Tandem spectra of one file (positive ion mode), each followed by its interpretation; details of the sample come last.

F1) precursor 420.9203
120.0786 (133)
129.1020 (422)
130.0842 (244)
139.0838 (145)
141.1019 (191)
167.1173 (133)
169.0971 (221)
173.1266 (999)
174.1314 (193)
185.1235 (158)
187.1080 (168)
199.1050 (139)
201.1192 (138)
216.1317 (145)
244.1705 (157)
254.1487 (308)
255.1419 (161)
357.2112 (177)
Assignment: Small ions: 167.1173 C9H15N2O+, 141.1019 C7H13N2O+, 129.1020 C6H13N2O+. No confident formula. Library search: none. RT = 147 s

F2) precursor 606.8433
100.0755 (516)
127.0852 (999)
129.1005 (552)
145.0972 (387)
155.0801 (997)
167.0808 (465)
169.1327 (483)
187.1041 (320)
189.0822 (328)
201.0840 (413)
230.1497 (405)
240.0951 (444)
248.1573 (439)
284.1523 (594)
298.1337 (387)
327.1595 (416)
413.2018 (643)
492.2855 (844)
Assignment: Small ions: 169.1327 C9H17N2O+, 167.0808 C8H11N2O2+, 100.0755 C5H10NO+. No confident formula. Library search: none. RT = 158 s

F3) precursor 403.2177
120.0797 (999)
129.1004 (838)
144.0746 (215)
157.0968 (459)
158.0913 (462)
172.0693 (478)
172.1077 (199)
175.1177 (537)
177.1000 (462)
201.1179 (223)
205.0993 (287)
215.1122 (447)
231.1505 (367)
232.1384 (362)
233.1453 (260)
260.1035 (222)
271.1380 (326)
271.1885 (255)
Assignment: Small ions: 158.0913 C6H12N3O2+, 120.0797 C8H10N+. No confident formula. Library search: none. RT = 147 s

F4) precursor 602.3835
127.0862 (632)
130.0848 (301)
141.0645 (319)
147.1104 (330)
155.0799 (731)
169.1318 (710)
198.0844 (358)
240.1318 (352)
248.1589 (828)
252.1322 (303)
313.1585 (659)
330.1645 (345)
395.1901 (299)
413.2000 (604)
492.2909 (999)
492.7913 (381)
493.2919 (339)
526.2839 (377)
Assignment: Small ions: 141.0645 C6H9N2O2+, 127.0862 C6H11N2O+. No confident formula. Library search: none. RT = 157 s

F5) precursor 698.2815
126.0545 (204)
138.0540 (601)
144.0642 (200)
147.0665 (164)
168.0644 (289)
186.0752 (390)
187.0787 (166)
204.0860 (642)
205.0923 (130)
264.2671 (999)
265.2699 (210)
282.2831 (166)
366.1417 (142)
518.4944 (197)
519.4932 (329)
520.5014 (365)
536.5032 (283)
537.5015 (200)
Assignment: Small ions: 144.0642 C6H10NO3+, 126.0545 C6H8NO2+. No confident formula. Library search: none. RT = 556 s

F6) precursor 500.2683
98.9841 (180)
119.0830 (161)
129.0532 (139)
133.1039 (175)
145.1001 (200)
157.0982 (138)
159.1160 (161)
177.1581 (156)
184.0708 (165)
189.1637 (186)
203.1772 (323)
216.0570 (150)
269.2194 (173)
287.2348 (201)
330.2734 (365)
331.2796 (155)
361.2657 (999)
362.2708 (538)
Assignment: Small ions: 159.1160 C12H15+, 145.1001 C11H13+. No confident formula. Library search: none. RT = 339 s

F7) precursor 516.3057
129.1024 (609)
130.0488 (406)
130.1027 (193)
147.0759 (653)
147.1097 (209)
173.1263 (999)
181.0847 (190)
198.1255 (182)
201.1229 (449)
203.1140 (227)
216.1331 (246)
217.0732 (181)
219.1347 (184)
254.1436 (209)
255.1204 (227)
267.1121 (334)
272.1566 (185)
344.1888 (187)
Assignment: Small ions: 147.0759 C5H11N2O3+, 130.0488 C5H8NO3+, 129.1024 C6H13N2O+. No confident formula. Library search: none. RT = 151 s

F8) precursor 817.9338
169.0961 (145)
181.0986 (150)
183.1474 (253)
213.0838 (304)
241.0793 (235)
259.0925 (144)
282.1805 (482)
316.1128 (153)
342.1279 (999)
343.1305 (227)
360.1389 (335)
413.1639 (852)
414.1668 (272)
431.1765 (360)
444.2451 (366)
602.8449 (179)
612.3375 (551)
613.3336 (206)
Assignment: No confident formula. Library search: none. RT = 161 s

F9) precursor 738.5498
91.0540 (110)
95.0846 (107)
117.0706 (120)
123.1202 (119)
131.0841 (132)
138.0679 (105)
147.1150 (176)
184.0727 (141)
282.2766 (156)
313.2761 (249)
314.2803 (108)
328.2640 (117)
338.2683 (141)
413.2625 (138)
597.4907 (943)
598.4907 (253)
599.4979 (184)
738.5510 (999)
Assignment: Small ions: 131.0841 C10H11+, 95.0846 C7H11+, 91.0540 C7H7+. No confident formula. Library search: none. RT = 683 s

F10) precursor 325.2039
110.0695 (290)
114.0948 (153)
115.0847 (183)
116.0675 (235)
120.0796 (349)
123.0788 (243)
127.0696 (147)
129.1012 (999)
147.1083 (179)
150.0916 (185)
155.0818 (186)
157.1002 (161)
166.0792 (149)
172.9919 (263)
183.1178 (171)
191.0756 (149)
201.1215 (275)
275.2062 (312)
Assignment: Small ions: 120.0796 C8H10N+. No confident formula. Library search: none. RT = 150 s

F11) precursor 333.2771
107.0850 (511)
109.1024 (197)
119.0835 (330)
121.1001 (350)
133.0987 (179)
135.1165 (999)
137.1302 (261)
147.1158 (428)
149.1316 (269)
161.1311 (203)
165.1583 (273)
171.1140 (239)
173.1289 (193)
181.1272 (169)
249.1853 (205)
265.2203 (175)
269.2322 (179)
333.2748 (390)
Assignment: Ion formula C22H37O2+; adduct and structure open. Much of the strong signal is not assigned to this ion. RT = 567 s

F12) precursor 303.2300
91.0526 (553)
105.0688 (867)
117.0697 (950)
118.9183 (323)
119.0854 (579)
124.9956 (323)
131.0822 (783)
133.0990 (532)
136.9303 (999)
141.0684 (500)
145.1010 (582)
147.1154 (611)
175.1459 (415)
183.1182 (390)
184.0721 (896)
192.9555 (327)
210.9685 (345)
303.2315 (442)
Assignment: Small ions: 147.1154 C11H15+, 145.1010 C11H13+, 119.0854 C9H11+, 117.0697 C9H9+, 105.0688 C8H9+. No confident formula. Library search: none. RT = 398 s

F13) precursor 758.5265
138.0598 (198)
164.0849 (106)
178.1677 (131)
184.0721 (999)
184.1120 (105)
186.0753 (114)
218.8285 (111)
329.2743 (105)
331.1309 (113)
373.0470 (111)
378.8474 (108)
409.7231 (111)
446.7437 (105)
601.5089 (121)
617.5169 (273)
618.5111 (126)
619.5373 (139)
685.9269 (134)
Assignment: Tentative composition C41H77NO9P+. This scan alone may not settle the call. RT = 659 s

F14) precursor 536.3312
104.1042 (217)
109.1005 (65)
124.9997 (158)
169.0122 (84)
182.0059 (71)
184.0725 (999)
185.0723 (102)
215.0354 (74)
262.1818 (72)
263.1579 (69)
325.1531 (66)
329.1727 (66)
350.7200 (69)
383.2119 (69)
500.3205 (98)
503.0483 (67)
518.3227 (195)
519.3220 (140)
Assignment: Tentative composition C26H51NO8P+. Likely class: Glycerophospholipids. Confidence 0.78. RT = 253 s.
Peak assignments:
- m/z 109.1005 C8H13+
- m/z 124.9997 C2H6O4P+
- m/z 169.0122 C7H5O5+
- m/z 184.0725 C5H15NO4P+
- m/z 518.3227 C26H49NO7P+ loss of H2O

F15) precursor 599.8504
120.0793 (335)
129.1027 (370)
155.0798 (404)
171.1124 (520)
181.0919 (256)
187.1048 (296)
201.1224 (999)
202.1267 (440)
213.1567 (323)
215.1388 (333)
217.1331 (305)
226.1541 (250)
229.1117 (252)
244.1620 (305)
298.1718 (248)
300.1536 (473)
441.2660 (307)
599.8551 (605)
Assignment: Small ions: 120.0793 C8H10N+. No confident formula. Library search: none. RT = 160 s

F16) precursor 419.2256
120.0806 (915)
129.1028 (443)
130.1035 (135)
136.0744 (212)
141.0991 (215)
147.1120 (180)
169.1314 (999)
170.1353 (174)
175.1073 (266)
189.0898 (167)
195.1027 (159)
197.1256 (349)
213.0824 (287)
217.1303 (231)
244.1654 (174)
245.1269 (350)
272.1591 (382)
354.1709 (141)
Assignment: Small ions: 147.1120 C6H15N2O2+, 120.0806 C8H10N+. No confident formula. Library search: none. RT = 150 s

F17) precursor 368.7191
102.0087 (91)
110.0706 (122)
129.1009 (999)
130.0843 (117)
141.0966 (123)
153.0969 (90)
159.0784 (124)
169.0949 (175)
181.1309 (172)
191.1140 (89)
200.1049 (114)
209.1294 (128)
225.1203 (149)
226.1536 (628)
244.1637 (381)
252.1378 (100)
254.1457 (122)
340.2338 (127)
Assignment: Small ions: 110.0706 C5H8N3+. No confident formula. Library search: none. RT = 129 s

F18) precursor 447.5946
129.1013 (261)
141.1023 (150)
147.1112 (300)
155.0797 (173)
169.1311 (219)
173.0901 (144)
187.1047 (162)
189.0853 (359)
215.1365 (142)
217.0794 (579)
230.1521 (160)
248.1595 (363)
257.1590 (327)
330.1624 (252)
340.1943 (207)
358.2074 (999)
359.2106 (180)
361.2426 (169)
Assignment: Small ions: 147.1112 C6H15N2O2+, 141.1023 C7H13N2O+. No confident formula. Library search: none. RT = 153 s

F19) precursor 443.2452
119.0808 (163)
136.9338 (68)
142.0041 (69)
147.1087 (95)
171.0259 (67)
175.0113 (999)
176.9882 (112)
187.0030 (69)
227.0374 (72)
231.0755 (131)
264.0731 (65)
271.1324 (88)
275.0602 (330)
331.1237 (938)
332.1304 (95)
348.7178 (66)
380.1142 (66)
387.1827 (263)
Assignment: Losses from the precursor: C4H8 to 387.1827. Small ions: 119.0808 C4H11N2O2+. No confident formula. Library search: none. RT = 436 s

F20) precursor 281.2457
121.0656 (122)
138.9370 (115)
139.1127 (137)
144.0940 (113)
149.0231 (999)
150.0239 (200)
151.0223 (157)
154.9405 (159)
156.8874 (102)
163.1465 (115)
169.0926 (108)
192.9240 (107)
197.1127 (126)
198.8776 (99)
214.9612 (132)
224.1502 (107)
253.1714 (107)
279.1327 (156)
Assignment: Tentative composition C18H33O2+. This scan alone may not settle the call. Much of the strong signal is not assigned to this ion. RT = 455 s

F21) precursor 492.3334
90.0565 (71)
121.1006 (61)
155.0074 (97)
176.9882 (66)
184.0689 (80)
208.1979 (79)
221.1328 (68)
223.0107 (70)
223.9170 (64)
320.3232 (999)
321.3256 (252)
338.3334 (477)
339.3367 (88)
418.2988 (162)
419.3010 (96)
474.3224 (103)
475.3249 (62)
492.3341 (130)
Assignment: Losses from the precursor: H2O to 474.3224. Small ions: 121.1006 C9H13+. No confident formula. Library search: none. RT = 435 s

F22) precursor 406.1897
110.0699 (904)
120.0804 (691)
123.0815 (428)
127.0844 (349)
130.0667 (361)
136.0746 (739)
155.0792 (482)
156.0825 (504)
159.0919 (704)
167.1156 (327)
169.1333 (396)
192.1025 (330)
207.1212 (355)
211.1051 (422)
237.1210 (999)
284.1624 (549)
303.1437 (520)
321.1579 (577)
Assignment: Small ions: 169.1333 C9H17N2O+, 120.0804 C8H10N+, 110.0699 C5H8N3+. No confident formula. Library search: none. RT = 168 s

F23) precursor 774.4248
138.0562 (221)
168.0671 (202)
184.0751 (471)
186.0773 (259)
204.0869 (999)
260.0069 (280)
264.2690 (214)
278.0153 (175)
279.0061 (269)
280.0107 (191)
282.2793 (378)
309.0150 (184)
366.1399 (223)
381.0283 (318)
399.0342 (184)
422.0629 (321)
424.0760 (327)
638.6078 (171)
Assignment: No confident formula. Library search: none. RT = 692 s

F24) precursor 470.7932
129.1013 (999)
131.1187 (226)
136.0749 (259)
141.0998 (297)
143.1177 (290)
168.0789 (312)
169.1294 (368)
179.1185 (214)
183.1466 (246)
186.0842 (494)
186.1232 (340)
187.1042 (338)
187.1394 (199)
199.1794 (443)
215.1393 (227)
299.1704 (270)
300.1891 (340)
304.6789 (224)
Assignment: Small ions: 143.1177 C7H15N2O+. No confident formula. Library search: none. RT = 155 s

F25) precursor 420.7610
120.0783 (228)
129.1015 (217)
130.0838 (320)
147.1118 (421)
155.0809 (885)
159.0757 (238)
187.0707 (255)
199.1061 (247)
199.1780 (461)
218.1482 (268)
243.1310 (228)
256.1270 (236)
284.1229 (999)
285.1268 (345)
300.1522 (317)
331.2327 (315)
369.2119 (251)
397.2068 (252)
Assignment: Small ions: 159.0757 C6H11N2O3+, 155.0809 C7H11N2O2+, 147.1118 C6H15N2O2+. No confident formula. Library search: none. RT = 153 s

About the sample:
Species: Homo sapiens
MS platform: maXis
Preparation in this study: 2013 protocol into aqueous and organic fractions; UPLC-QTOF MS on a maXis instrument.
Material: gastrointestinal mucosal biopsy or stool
Method: organic extract, maXis
Title: Human dataset
Tags: Human, Gastrointestinal tract
